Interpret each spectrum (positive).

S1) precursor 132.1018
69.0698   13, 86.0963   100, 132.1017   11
Tentatively Isoleucine, CCC(C)C(N)C(=O)O or a related isomer (C6H13NO2, [M+H]+). Class: Carboxylic acids and derivatives. Eluted at 64 s.
Ranked candidates for C6H13NO2 [M+H]+: Isoleucine, CCC(C)C(N)C(=O)O 53%; Leucine, CC(C)CC(N)C(=O)O 9%; Norleucine, CCCCC(N)C(=O)O 3%; something else 35%
Peak assignments: 132.1017 C6H14NO2+ (precursor); 86.0963 C5H12N+ loss of CH2O2; 69.0698 C5H9+ loss of CH5NO2

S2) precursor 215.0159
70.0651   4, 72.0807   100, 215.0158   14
Tentative composition C6H8NaO7+. A better scan would help confirm this. Much of the strong signal is not assigned to this ion. Eluted at 64 s.

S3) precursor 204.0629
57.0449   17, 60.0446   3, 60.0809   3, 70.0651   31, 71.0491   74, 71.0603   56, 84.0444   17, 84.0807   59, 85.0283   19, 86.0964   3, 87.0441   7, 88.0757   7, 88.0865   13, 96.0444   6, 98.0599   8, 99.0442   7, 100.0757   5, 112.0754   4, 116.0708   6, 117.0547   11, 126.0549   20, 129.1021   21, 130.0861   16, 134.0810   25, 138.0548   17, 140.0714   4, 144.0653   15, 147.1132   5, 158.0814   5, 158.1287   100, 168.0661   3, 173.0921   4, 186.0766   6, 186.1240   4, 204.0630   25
Ion formula C9H11NNaO3+; adduct and structure open. Class: Carboxylic acids and derivatives. This ion alone may not settle the call. Eluted at 65 s.
Peak assignments: 204.0630 C9H11NNaO3+ (precursor); 144.0653 C6H10NO3+ loss of C3HNa; 138.0548 C7H8NO2+ loss of C2H3NaO; 126.0549 C6H8NO2+ loss of C3H3NaO; 117.0547 C5H9O3+ loss of C4H2NNa; 116.0708 C5H10NO2+ loss of C4HNaO; 100.0757 C5H10NO+; 99.0442 C5H7O2+; 98.0599 C5H8NO+; 96.0444 C5H6NO+; 87.0441 C4H7O2+; 85.0283 C4H5O2+; 84.0807 C5H10N+; 84.0444 C4H6NO+; 71.0491 C4H7O+; 70.0651 C4H8N+

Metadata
Species: Mus musculus
Acquired on: Q Exactive
Study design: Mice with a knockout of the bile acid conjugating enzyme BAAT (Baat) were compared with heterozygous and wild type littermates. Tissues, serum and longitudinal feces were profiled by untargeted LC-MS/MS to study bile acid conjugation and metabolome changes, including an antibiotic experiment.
Extract: 70% methanol
Genotype: Baat knockout
Material: feces
Dataset: BAAT knockout mouse metabolome
Repository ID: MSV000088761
